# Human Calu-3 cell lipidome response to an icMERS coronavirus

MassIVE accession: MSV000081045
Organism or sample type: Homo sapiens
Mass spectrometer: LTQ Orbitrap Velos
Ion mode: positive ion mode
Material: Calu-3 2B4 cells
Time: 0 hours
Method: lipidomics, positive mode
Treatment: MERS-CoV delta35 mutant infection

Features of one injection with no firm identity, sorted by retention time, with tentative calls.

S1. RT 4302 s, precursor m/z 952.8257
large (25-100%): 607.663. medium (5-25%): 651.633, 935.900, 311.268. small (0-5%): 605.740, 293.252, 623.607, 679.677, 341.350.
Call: Best ion formula, uncertain: C61H110NO6+. (p = 0.86)

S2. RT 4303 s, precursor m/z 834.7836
large (25-100%): 817.725, 563.537 [C37H71O3+], 561.548, 535.529, 589.585, 549.611. medium (5-25%): 577.611, 575.502, 816.342, 183.950, 578.682. small (0-5%): 576.544, 537.563, 552.683, 799.919, 560.689.
Call: Best ion formula, uncertain: C53H104NO5+. (p = 0.75)

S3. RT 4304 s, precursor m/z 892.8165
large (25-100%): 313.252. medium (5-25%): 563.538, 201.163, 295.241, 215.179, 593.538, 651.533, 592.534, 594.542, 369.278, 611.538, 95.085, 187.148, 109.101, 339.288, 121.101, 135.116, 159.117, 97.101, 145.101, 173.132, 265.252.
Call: Best ion formula, uncertain: C56H108NO6+.

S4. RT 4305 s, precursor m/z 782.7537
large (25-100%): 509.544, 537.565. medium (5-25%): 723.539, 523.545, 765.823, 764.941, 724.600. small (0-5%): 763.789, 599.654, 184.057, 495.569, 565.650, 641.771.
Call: Best ion formula, uncertain: C49H100NO5+. This scan alone may not settle the call. Some main peaks are unassigned, so the spectrum may be mixed.

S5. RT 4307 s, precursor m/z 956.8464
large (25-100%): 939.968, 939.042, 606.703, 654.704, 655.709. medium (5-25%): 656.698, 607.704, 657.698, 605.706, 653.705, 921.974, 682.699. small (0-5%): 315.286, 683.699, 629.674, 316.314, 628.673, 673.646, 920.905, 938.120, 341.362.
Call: Best ion formula, uncertain: C61H112NO6+. The selected precursor is its M+2 isotope peak.

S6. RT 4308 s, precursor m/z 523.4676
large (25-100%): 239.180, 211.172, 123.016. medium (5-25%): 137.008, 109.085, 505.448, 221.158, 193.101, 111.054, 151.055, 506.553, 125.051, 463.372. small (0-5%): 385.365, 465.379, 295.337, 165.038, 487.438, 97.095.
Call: Ion formula C33H63O4+; adduct and structure open. This scan alone may not settle the call.

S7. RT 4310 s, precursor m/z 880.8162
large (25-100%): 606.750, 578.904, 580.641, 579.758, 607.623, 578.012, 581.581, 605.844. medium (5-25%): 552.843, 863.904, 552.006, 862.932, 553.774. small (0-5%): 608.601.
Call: Best ion formula, uncertain: C55H108NO6+. The selected precursor is its M+2 isotope peak.

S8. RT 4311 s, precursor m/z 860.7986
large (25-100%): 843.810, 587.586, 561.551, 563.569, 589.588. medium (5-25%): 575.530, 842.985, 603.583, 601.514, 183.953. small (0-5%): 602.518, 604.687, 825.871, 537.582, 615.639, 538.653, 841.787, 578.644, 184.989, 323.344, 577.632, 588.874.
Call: Best ion formula, uncertain: C55H106NO5+. This scan alone may not settle the call.

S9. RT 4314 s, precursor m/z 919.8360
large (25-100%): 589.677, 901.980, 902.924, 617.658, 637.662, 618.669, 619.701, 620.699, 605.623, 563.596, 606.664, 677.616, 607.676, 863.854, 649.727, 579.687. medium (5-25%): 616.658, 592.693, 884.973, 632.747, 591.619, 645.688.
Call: Best ion formula, uncertain: C57H111N2O6+. This ion alone may not settle the call.

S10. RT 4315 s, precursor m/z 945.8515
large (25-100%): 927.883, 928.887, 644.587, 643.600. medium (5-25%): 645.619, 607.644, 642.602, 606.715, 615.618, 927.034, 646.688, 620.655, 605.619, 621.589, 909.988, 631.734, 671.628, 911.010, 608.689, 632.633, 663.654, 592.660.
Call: Best ion formula, uncertain: C59H113N2O6+. This ion alone may not settle the call.

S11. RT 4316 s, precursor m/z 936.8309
large (25-100%): 653.658 [C46H85O+], 625.635, 654.652 [C45H84NO+], 919.970, 626.643 [C40H84NO3+]. medium (5-25%): 589.647, 651.675 [C47H87+], 650.645 [C42H84NO3+], 631.711 [C45H91+]. small (0-5%): 919.098, 679.652, 563.651, 637.744, 603.726, 632.784, 652.672, 655.741, 627.658, 591.719, 649.759, 604.820, 681.722.
Call: Best ion formula, uncertain: C61H110NO5+. (p = 0.62)

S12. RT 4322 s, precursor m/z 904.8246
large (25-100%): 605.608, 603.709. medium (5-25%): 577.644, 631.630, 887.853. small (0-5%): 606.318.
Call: Best ion formula, uncertain: C57H110NO6+. This scan alone may not settle the call.

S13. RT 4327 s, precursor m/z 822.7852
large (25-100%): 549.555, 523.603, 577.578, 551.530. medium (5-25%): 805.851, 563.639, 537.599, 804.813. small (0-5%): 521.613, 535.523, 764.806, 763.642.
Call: Best ion formula, uncertain: C52H104NO5+. This scan alone may not settle the call.

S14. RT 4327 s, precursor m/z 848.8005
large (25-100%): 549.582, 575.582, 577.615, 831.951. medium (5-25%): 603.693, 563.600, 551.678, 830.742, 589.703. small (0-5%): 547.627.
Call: Best ion formula, uncertain: C54H106NO5+. This scan alone may not settle the call. (p = 0.77)

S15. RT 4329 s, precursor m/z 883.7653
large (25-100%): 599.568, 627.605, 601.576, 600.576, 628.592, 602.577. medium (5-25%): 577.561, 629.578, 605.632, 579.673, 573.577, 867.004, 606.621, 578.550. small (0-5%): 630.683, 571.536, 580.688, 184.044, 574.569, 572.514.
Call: Ion formula C55H104NaO6+; adduct and structure open. This scan alone may not settle the call.
